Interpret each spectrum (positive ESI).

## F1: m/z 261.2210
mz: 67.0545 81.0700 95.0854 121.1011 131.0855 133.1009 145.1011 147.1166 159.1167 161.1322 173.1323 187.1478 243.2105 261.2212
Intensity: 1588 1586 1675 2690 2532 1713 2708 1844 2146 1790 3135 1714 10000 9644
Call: A weak lead: FA 18:3, C18H30O2, [M+H-H2O]+. It comes off at 396 s.
Assigned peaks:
  67.0545 = C5H7+ loss of C13H22O
  81.0700 = C6H9+ loss of C12H20O
  95.0854 = C7H11+ loss of C11H18O
  121.1011 = C9H13+ loss of C9H16O
  131.0855 = C10H11+ loss of C8H18O
  133.1009 = C10H13+ loss of C8H16O
  145.1011 = C11H13+ loss of C7H16O
  147.1166 = C11H15+ loss of C7H14O
  159.1167 = C12H15+ loss of C6H14O
  161.1322 = C12H17+ loss of C6H12O
  173.1323 = C13H17+ loss of C5H12O
  187.1478 = C14H19+ loss of C4H10O
  243.2105 = C18H27+ loss of H2O
  261.2212 = precursor

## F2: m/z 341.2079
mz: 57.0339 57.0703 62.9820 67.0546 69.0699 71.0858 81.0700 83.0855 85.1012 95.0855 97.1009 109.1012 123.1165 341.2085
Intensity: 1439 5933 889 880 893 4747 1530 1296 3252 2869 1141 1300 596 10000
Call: By mass alone: 123.1165 C9H15+, 109.1012 C8H13+, 97.1009 C7H13+, 95.0855 C7H11+, 85.1012 C6H13+, 83.0855 C6H11+, 81.0700 C6H9+, 71.0858 C5H11+, 69.0699 C5H9+, 67.0546 C5H7+, 57.0339 C3H5O+. It comes off at 397 s.

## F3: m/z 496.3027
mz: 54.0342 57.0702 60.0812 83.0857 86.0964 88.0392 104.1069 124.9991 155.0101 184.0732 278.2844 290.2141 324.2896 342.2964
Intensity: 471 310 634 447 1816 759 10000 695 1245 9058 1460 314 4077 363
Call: Probably PC 15:0, C23H46NO8P, as [M+H]+. It comes off at 397 s.
Assigned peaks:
  54.0342 = C3H4N+
  60.0812 = C3H10N+
  83.0857 = C6H11+
  86.0964 = C5H12N+
  88.0392 = C3H6NO2+
  104.1069 = C5H14NO+
  124.9991 = C2H6O4P+
  155.0101 = C3H8O5P+
  184.0732 = C5H15NO4P+
  278.2844 = C19H36N+
  324.2896 = C20H38NO2+ loss of C3H9O6P

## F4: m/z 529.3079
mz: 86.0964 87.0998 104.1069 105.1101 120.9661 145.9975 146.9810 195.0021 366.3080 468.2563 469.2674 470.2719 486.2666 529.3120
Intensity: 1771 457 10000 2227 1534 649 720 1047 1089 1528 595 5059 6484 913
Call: By mass alone: 104.1069 C5H14NO+, 86.0964 C5H12N+. Commonly read as 104.1069 (choline), 86.0964 (leucine or isoleucine immonium), though other structures fit. It comes off at 397 s.

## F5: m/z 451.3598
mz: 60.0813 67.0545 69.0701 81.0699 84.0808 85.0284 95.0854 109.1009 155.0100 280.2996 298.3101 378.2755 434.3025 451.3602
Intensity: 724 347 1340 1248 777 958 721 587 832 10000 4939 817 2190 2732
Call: Tentative composition C27H48NO4+. What was isolated is the M+1 isotope of that ion. It comes off at 399 s.

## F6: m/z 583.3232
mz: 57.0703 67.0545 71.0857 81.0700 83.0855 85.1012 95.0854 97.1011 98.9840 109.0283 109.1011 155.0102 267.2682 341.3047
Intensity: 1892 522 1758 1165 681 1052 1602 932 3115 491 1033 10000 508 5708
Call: Probably LPI 18:0, C27H53O12P, as [M+H-H2O]+. It comes off at 399 s.
Assigned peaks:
  57.0703 = C4H9+
  67.0545 = C5H7+
  71.0857 = C5H11+
  81.0700 = C6H9+
  83.0855 = C6H11+
  85.1012 = C6H13+
  95.0854 = C7H11+
  97.1011 = C7H13+
  98.9840 = H4O4P+
  109.0283 = C6H5O2+
  109.1011 = C8H13+
  155.0102 = C3H8O5P+
  267.2682 = C18H35O+
  341.3047 = C21H41O3+

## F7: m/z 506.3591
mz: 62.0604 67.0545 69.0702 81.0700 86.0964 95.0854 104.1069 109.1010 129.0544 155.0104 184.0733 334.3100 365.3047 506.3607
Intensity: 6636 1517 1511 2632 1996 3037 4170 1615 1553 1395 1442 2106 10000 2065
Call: Likely formula C26H52NO6P ([M+H]+, ion C26H53NO6P+). Likely class: Glycerophospholipids. It comes off at 399 s.
Assigned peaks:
  62.0604 = C2H8NO+
  67.0545 = C5H7+
  69.0702 = C5H9+
  81.0700 = C6H9+
  86.0964 = C5H12N+
  95.0854 = C7H11+
  104.1069 = C5H14NO+
  109.1010 = C8H13+
  129.0544 = C6H9O3+
  155.0104 = C3H8O5P+
  184.0733 = C5H15NO4P+
  334.3100 = C22H40NO+ loss of C4H13O5P
  365.3047 = C23H41O3+ loss of C3H12NO3P
  506.3607 = precursor

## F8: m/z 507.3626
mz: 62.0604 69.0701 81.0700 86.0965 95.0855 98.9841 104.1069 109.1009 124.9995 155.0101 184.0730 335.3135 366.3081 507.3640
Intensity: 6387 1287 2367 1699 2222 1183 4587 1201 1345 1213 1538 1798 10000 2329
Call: Tentative composition C26H53NO6P+. What was isolated is the M+1 isotope of that ion. It comes off at 400 s.

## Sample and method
Source given for the study: environmental samples
Mass spectrometer: Q Exactive
Preparation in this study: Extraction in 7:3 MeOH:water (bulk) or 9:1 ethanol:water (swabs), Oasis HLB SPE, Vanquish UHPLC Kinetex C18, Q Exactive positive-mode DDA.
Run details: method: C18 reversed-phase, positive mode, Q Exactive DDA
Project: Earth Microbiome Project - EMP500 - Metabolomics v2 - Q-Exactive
